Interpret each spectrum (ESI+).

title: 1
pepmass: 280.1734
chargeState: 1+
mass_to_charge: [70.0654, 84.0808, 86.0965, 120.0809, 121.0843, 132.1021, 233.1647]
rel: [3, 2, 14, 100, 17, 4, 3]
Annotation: [M+H]+ of C15H22N2O3; a weak lead is H-Ile-Phe, CCC(C)C(N)C(=O)NC(Cc1ccccc1)C(=O)O or something close to it. Likely class: Carboxylic acids and derivatives. What was isolated is the M+1 isotope of that ion. Estimated probability 0.69. Eluted at 2.1 min.

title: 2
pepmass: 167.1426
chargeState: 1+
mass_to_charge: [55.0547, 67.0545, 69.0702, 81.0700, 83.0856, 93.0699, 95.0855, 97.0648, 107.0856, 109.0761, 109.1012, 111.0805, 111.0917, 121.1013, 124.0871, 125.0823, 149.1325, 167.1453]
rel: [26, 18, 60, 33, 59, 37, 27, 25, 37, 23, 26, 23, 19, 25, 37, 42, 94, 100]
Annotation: Precursor loses H2O to 149.1325, C2H6O to 121.1013, C4H8 to 111.0805. Ranked ion formulas (unconfirmed): C11H19O+ (score 0.91, explains 74%). Under C11H19O+: main product ions: 149.1325 C11H17+, 121.1013 C9H13+, 111.0805 C7H11O+, 109.1012 C8H13+, 107.0856 C8H11+, 97.0648 C6H9O+, 95.0855 C7H11+, 93.0699 C7H9+, 83.0856 C6H11+, 81.0700 C6H9+, 69.0702 C5H9+, 67.0545 C5H7+, 55.0547 C4H7+. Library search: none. Eluted at 5.5 min.

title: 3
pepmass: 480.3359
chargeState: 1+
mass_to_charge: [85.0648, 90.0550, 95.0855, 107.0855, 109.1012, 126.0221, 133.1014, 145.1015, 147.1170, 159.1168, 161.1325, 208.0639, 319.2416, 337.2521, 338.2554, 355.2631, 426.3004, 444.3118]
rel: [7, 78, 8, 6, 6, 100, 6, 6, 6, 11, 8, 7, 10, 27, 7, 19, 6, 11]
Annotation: Ion C27H46NO6+, likely [M+H]+ of C27H45NO6; structure open. This scan alone may not settle the call. Estimated probability 0.70. Eluted at 3.8 min.
Peak formulas, by exact mass: 444.3118 = C27H42NO4+ (loss of 2 H2O); 426.3004 = C27H40NO3+ (loss of 3 H2O); 355.2631 = C24H35O2+; 337.2521 = C24H33O+; 319.2416 = C24H31+; 161.1325 = C12H17+; 159.1168 = C12H15+; 147.1170 = C11H15+; 145.1015 = C11H13+; 133.1014 = C10H13+; 109.1012 = C8H13+; 107.0855 = C8H11+; 95.0855 = C7H11+; 90.0550 = C3H8NO2+; 85.0648 = C5H9O+

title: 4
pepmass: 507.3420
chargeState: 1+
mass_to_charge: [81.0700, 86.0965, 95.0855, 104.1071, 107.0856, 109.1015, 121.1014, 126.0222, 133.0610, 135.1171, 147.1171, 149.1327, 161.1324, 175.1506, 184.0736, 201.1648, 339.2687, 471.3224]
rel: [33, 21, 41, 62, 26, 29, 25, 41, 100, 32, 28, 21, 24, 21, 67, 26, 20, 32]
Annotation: Precursor loses 2 H2O to 471.3224. Low-mass fragments fit 161.1324 C12H17+, 149.1327 C11H17+, 147.1171 C11H15+, 135.1171 C10H15+, 121.1014 C9H13+, 109.1015 C8H13+, 107.0856 C8H11+, 104.1071 C5H14NO+, 95.0855 C7H11+, 86.0965 C5H12N+, 81.0700 C6H9+. Possible markers: 104.1071 (choline). Ranked ion formulas (unconfirmed): C28H47N2O6+ (score 0.26, explains 96%). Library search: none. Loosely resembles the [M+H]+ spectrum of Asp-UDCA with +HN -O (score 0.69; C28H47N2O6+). Eluted at 4.2 min.

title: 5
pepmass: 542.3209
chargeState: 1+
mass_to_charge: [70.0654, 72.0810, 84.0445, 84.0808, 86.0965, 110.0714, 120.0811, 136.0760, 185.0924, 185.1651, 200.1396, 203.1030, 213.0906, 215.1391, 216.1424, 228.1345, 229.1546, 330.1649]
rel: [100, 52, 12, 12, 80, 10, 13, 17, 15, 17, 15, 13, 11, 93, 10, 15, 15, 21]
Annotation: [M+H]+ of C25H43N5O8; a weak lead is CC(C)CC(N)C(=O)NC(CC(=O)O)C(=O)NC(C(=O)N1CCCC1C(=O)NC(C(=O)O)C(C)C)C(C)C or something close to it. Likely class: Polypeptides. Estimated probability 0.52. Eluted at 2.3 min.
Peak formulas, by exact mass: 330.1649 = C14H24N3O6+; 229.1546 = C11H21N2O3+; 228.1345 = C10H18N3O3+; 215.1391 = C10H19N2O3+; 213.0906 = C14H13O2+; 203.1030 = C8H15N2O4+; 200.1396 = C9H18N3O2+; 185.1651 = C10H21N2O+; 185.0924 = C8H13N2O3+; 136.0760 = C8H10NO+; 120.0811 = C8H10N+; 110.0714 = C5H8N3+; 86.0965 = C5H12N+; 84.0808 = C5H10N+; 84.0445 = C4H6NO+; 72.0810 = C4H10N+; 70.0654 = C4H8N+

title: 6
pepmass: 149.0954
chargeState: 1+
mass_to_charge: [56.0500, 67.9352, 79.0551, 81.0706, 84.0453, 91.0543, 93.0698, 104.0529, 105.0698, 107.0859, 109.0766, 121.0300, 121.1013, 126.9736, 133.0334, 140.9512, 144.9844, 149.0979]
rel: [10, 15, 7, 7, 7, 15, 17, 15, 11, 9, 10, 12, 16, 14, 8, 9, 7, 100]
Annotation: Precursor loses CO to 121.1013, C2H2O to 107.0859. Low-mass fragments fit 121.1013 C9H13+, 109.0766 C6H9N2+, 107.0859 C8H11+, 105.0698 C8H9+, 93.0698 C7H9+, 91.0543 C7H7+, 81.0706 C6H9+, 79.0551 C6H7+. Possible markers: 91.0543 (benzyl or tropylium). No confident formula. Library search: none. Eluted at 5.1 min.

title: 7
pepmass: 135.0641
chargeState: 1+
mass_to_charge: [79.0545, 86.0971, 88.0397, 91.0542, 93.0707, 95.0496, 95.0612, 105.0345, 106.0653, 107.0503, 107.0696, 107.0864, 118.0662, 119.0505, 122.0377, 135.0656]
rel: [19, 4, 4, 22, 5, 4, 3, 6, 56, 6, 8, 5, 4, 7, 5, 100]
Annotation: Low-mass fragments fit 88.0397 C3H6NO2+. No confident formula. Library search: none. Eluted at 2.3 min.

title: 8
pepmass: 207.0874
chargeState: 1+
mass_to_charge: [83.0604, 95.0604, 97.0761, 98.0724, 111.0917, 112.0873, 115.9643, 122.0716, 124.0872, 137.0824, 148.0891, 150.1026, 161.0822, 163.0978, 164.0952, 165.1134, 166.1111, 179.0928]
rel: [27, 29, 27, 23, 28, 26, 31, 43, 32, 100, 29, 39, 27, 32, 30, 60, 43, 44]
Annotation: Best ion formula, uncertain: C9H11N4O2+. This spectrum alone may not be enough to confirm it. Estimated probability 0.58. Eluted at 6.8 min.
Peak formulas, by exact mass: 179.0928 = C8H11N4O+ (loss of CO); 163.0978 = C8H11N4+ (loss of CO2); 161.0822 = C8H9N4+ (loss of CH2O2); 137.0824 = C6H9N4+ (loss of C3H2O2); 124.0872 = C6H10N3+ (loss of C3HNO2); 122.0716 = C6H8N3+ (loss of C3H3NO2); 111.0917 = C6H11N2+ (loss of C3N2O2); 97.0761 = C5H9N2+; 95.0604 = C5H7N2+; 83.0604 = C4H7N2+

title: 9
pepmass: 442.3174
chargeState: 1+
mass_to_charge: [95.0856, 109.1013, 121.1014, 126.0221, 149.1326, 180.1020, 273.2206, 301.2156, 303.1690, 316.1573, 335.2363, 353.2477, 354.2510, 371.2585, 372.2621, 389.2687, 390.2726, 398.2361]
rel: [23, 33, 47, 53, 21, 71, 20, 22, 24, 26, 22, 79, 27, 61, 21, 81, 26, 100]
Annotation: Best ion formula, uncertain: C24H44NO6+. Likely class: Steroids and steroid derivatives. Estimated probability 0.78. Eluted at 3.9 min.
Peak formulas, by exact mass: 389.2687 = C24H37O4+ (loss of 2 H2O + NH3); 371.2585 = C24H35O3+ (loss of H9NO3); 353.2477 = C24H33O2+ (loss of H11NO4); 180.1020 = C10H14NO2+; 149.1326 = C11H17+; 121.1014 = C9H13+; 109.1013 = C8H13+; 95.0856 = C7H11+

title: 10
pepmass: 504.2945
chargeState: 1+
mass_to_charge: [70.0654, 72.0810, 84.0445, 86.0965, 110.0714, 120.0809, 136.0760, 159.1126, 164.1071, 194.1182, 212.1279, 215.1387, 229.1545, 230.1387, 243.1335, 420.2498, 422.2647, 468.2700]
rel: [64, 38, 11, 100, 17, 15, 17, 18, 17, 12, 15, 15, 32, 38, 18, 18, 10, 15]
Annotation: Low-mass fragments fit 120.0809 C8H10N+, 86.0965 C5H12N+, 84.0445 C4H6NO+, 72.0810 C4H10N+, 70.0654 C4H8N+. Possible markers: 86.0965 (leucine or isoleucine immonium), 70.0654 (proline immonium). No confident formula. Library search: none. Eluted at 2.3 min.

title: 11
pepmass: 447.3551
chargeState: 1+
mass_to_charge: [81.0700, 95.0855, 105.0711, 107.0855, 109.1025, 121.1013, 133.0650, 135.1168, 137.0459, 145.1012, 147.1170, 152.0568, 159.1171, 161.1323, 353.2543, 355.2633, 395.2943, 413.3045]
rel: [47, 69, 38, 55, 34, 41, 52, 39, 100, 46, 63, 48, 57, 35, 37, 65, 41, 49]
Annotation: Low-mass fragments fit 161.1323 C12H17+, 159.1171 C12H15+, 147.1170 C11H15+, 145.1012 C11H13+, 135.1168 C10H15+, 121.1013 C9H13+, 107.0855 C8H11+, 105.0711 C8H9+, 95.0855 C7H11+, 81.0700 C6H9+. No confident formula. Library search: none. Eluted at 4.3 min.

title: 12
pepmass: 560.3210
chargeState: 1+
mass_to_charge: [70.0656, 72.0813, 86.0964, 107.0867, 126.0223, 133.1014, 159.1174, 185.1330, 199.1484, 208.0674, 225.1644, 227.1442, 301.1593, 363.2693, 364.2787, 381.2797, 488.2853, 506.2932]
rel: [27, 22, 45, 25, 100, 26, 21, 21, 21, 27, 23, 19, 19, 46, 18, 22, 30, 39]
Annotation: Best ion formula, uncertain: C29H47NNaO8+. Another ion of the same compound would help confirm this. Estimated probability 0.67. Eluted at 3.4 min.
Peak formulas, by exact mass: 381.2797 = C26H37O2+; 364.2787 = C26H36O+•; 363.2693 = C26H35O+; 301.1593 = C22H21O+; 227.1442 = C16H19O+; 225.1644 = C17H21+; 199.1484 = C15H19+; 185.1330 = C14H17+; 159.1174 = C12H15+; 133.1014 = C10H13+; 107.0867 = C8H11+; 86.0964 = C5H12N+; 72.0813 = C4H10N+; 70.0656 = C4H8N+

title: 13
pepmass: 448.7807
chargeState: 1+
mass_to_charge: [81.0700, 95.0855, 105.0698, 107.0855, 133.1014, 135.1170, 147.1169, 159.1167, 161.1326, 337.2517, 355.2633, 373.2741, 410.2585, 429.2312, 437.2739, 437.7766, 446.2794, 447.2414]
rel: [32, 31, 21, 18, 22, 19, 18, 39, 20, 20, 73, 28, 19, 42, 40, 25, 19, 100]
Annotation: Low-mass fragments fit 161.1326 C12H17+, 159.1167 C12H15+, 147.1169 C11H15+, 135.1170 C10H15+, 133.1014 C10H13+, 107.0855 C8H11+, 105.0698 C8H9+, 95.0855 C7H11+, 81.0700 C6H9+. No confident formula. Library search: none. Eluted at 4.1 min.

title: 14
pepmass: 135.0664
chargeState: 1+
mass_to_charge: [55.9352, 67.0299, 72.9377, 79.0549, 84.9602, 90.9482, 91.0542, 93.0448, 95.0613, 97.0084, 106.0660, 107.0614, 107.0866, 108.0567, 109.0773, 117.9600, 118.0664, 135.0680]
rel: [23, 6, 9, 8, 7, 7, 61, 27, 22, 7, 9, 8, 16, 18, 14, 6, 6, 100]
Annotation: Ion C6H7N4+, likely [M+H]+ of C6H6N4; structure open. Eluted at 9.0 min.

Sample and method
Organism: Mus musculus
Instrument: Q-Exactive
Study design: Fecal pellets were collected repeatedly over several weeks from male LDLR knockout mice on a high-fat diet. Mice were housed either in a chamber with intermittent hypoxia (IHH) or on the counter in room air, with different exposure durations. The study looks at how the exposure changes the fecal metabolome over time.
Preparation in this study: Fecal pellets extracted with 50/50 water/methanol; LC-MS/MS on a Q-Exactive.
Genotype: LDLR knockout
Latitude and longitude as deposited: 32.84 N, 117.26 W
Dose: 8 weeks
Setting: On counter
Cage: 3
Material: feces
Time: collection 11
Extract: 50/50 water/methanol
Treatment: room air control
Medium: high-fat diet
Data set: Mouse Fecal Metabolites
Keywords: Mouse, Fecal, Feces
